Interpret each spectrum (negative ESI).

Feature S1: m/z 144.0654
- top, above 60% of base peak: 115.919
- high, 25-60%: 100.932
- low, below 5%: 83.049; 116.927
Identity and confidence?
Reads as inorganic or metal-containing ion. It comes off at 16.8 min. CE 21.5.

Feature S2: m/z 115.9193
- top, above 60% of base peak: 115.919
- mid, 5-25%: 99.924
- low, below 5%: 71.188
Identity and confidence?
Reads as inorganic or metal-containing ion. A better scan would help confirm this. It comes off at 16.8 min. CE 21.5.

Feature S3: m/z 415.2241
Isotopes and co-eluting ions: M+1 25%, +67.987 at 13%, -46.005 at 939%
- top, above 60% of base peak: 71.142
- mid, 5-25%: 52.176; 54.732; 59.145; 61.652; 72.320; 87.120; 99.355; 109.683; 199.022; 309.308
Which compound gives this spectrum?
Ion formula probably C23H31N2O5-. This ion alone may not settle the call. Some main peaks are unassigned, so the spectrum may be mixed. It comes off at 16.9 min. CE 21.5.

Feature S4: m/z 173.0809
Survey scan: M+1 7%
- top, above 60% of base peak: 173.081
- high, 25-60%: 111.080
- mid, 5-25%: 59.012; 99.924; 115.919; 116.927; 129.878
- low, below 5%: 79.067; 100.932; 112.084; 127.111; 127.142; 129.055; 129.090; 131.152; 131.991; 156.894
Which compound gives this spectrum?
Reads as inorganic or metal-containing ion. A better scan would help confirm this. It comes off at 16.8 min. CE 21.5.

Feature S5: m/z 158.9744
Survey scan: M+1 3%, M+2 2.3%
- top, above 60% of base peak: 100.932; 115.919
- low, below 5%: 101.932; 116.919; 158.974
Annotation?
Reads as inorganic or metal-containing ion. It comes off at 17.0 min. CE 21.5.

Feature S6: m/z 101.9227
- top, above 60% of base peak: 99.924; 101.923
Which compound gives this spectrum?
Reads as inorganic or metal-containing ion. The spectrum may be mixed. It comes off at 17.0 min. CE 21.5.

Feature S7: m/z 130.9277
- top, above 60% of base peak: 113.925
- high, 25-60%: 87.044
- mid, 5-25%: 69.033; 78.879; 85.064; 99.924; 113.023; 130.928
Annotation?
Reads as inorganic or metal-containing ion. The spectrum may be mixed. It comes off at 16.8 min. CE 21.5.

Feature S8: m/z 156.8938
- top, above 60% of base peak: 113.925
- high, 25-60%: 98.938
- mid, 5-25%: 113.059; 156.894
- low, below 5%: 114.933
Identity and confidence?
Reads as inorganic or metal-containing ion. The spectrum may be mixed. It comes off at 17.0 min. CE 21.5.

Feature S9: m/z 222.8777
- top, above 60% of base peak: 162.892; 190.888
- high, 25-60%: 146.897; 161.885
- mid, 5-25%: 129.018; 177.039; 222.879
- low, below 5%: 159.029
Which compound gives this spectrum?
Reads as inorganic or metal-containing ion. It comes off at 16.7 min. CE 21.5.

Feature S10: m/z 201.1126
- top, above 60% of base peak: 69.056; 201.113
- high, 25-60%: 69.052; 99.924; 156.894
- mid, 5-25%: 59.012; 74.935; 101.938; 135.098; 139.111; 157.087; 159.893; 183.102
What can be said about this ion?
Ion formula probably C10H17O4-. A better scan would help confirm this. The spectrum may be mixed. It comes off at 16.9 min. CE 21.5.

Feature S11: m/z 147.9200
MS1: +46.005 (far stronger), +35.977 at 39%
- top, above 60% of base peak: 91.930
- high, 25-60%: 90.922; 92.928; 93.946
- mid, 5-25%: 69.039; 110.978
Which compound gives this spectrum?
Reads as inorganic or metal-containing ion. It comes off at 16.8 min. CE 21.5.

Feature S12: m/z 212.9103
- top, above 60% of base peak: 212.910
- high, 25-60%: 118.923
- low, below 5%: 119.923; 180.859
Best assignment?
Reads as inorganic or metal-containing ion. It comes off at 16.7 min. CE 21.5.

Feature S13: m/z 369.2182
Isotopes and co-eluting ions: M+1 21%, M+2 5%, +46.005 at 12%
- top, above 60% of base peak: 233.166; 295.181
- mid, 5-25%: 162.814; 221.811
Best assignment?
The ion is C22H29N2O3-. A better scan would help confirm this. It comes off at 16.9 min. CE 21.5.

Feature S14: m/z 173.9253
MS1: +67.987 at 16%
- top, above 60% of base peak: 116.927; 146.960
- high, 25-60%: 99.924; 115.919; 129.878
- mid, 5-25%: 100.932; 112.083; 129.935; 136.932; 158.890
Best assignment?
Reads as inorganic or metal-containing ion. It comes off at 16.7 min. CE 21.5.

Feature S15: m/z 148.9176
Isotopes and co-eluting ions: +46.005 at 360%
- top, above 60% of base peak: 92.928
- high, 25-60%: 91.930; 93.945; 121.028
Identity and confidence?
Reads as inorganic or metal-containing ion. A better scan would help confirm this. It comes off at 16.8 min. CE 21.5.

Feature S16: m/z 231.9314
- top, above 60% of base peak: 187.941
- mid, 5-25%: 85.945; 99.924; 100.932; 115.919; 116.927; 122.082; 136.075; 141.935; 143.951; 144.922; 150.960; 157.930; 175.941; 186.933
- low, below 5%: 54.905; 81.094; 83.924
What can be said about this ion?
Reads as inorganic or metal-containing ion. It comes off at 16.9 min. CE 21.5.

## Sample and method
Organism or sample type: Solanum lycopersicum
Instrument: Thermo Q Exactive Plus Orbitrap
Preparation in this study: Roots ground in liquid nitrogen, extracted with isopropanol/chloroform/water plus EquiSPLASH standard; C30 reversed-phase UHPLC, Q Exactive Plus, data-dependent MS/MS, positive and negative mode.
Run details: extract: isopropanol/chloroform/methanol lipid extraction; method: C30 reversed phase, negative mode; strain: Moneymaker; treatment: hypoxia (48 h waterlogging); material: roots
Study: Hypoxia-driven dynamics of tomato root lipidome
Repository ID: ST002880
